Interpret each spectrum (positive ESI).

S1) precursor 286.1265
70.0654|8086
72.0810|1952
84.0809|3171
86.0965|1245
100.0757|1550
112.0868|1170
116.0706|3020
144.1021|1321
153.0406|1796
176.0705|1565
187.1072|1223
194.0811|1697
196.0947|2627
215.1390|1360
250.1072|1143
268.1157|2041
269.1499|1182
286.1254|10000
Best ion formula, uncertain: C11H21NNaO6+. Another ion of the same compound would help confirm this. (p = 0.53). RT 0.4 min.
Peaks: 70.0654: C4H8N+ | 72.0810: C4H10N+ | 84.0809: C5H10N+ | 86.0965: C5H12N+ | 100.0757: C5H10NO+ (C6H11NaO5 lost) | 116.0706: C5H10NO2+ (C6H11NaO4 lost) | 144.1021: C7H14NO2+ (C4H7NaO4 lost) | 176.0705: C10H10NO2+ (CH11NaO4 lost) | 194.0811: C10H12NO3+ (CH9NaO3 lost) | 196.0947: C8H15NNaO3+ (C3H6O3 lost) | 268.1157: C11H19NNaO5+ (H2O lost) | 286.1254: precursor

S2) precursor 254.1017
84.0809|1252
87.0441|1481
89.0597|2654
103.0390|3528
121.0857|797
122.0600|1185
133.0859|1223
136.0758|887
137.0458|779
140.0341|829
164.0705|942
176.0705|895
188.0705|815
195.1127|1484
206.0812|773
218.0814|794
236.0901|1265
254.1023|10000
Ion C12H16NO5+, likely [M+H]+ of C12H15NO5; structure open. (p = 0.82). RT 0.5 min.
Chance of each structure for C12H15NO5 [M+H]+: O=Cc1ccc2n1CC1(CC(O)C(CO)O1)OC2: 24% | O=Cc1ccc2n1CC1(CC(O)C(O)CO1)OC2: 19% | O=Cc1ccc2n1CC1(CC2)OC(O)C(CO)O1: 5% | NC(=O)c1cccc(C2OC(CO)C(O)C2O)c1: 4% | other: 48%
Peaks: 84.0809: C5H10N+ (C7H6O5 lost) | 87.0441: C4H7O2+ (C8H9NO3 lost) | 89.0597: C4H9O2+ (C8H7NO3 lost) | 103.0390: C4H7O3+ (C8H9NO2 lost) | 122.0600: C7H8NO+ (C5H8O4 lost) | 133.0859: C6H13O3+ (C6H3NO2 lost) | 136.0758: C8H10NO+ (C4H6O4 lost) | 140.0341: C6H6NO3+ (C6H10O2 lost) | 164.0705: C9H10NO2+ (C3H6O3 lost) | 176.0705: C10H10NO2+ (C2H6O3 lost) | 188.0705: C11H10NO2+ (CH6O3 lost) | 206.0812: C11H12NO3+ (CH4O2 lost) | 218.0814: C12H12NO3+ (2 H2O lost) | 254.1023: precursor

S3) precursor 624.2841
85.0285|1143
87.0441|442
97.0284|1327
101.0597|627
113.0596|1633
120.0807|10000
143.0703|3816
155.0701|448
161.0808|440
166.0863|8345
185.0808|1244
Formula candidates: C27H46NO15+, score 0.71. The first would be C27H42O15 as [M+NH4]+. Under C27H46NO15+: main product ions: 185.0808 C9H13O4+, 166.0863 C9H12NO2+, 161.0808 C7H13O4+, 155.0701 C8H11O3+, 143.0703 C7H11O3+, 113.0596 C6H9O2+, 101.0597 C5H9O2+, 97.0284 C5H5O2+, 87.0441 C4H7O2+, 85.0285 C4H5O2+. RT 0.5 min.

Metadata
Organism: Homo sapiens
MS platform: Q Exactive
Study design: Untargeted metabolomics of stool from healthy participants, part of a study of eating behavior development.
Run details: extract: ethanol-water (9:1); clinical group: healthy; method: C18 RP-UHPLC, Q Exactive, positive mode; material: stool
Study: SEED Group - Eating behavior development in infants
